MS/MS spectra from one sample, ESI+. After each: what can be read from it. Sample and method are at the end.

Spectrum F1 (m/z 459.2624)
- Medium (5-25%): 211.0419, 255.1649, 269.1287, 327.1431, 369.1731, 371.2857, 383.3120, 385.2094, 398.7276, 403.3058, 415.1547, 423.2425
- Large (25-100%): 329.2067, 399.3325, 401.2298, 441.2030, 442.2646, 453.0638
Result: Neutral losses: 2 H2O to 423.2425. Formula: undetermined. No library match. Retention 3.6 min.

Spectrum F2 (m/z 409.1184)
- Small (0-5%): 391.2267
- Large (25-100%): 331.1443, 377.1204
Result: Likely metal adduct ion. A better scan would help confirm this. Retention 3.7 min.

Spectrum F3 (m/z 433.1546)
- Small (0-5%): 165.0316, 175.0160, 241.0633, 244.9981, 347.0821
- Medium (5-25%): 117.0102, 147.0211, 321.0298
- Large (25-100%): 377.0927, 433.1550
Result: Ion formula probably C19H31O7P2+. Retention 3.7 min.
Structure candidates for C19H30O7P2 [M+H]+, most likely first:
  0.16 CC(C)(C)c1ccc(OP2(=O)OCC3(COP(=O)(O)C3)CO2)c(C(C)(C)C)c1 (in silico)
  0.84 not listed
Peak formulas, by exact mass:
  147.0211: C5H8O3P+
  165.0316: C5H10O4P+
  175.0160: C6H8O4P+
  244.9981: C5H11O7P2+
  321.0298: C11H15O7P2+
  347.0821: C14H21O6P2+
  377.0927: C15H23O7P2+
  433.1550: C19H31O7P2+ (precursor)

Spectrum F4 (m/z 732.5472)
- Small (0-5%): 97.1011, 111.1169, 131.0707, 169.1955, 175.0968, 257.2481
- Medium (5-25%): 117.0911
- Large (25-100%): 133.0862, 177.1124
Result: [M+NH4]+ of C36H74O13; a weak lead is CCCCCCCCCCCCOCCOCCOCCOCCOCCOCCOCCOCCOCCOCCOCCOCCO or something close to it. Retention 6.8 min.
Structure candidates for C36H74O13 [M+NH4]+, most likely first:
  0.57 CCCCCCCCCCCCOCCOCCOCCOCCOCCOCCOCCOCCOCCOCCOCCOCCO
  0.43 not listed
Peak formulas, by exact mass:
  117.0911: C6H13O2+
  131.0707: C6H11O3+
  133.0862: C6H13O3+
  177.1124: C8H17O4+

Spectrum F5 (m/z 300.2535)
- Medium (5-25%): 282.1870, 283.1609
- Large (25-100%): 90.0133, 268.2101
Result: Ion formula probably C17H34NO3+. Much of the strong signal is not assigned to this ion. Retention 7.6 min.

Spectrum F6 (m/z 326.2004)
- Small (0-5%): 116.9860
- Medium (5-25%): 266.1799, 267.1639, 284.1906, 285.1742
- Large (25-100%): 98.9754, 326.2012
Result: Neutral losses: C2H2O to 284.1906, C2H4O2 to 266.1799. Formula: undetermined. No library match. Retention 7.7 min.

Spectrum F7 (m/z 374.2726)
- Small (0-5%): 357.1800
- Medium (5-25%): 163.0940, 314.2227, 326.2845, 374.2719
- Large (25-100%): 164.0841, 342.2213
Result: Ion formula probably C20H40NO3S+. A better scan would help confirm this. Retention 8.4 min.

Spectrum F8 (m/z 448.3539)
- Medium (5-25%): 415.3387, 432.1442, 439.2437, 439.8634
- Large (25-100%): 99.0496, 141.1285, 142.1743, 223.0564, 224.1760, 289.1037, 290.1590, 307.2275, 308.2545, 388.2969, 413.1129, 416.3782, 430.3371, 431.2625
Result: Ion formula probably C26H46N3O3+. Much of the strong signal is not assigned to this ion. Retention 9.2 min.

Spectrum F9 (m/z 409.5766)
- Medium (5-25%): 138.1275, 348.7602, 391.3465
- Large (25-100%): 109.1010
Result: Fragments with one fitting formula: 138.1275 C9H16N+, 109.1010 C8H13+. Formula: undetermined. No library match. Retention 11.5 min.

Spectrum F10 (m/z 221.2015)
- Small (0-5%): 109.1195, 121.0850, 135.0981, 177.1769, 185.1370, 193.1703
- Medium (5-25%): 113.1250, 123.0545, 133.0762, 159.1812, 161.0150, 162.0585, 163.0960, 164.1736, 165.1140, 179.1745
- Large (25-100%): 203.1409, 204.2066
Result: Formula: undetermined. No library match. Retention 19.7 min.

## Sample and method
MS platform: LTQ Velos ETD
Run type: pooled QC
Method: lipidomics LC-MS/MS positive mode
Project: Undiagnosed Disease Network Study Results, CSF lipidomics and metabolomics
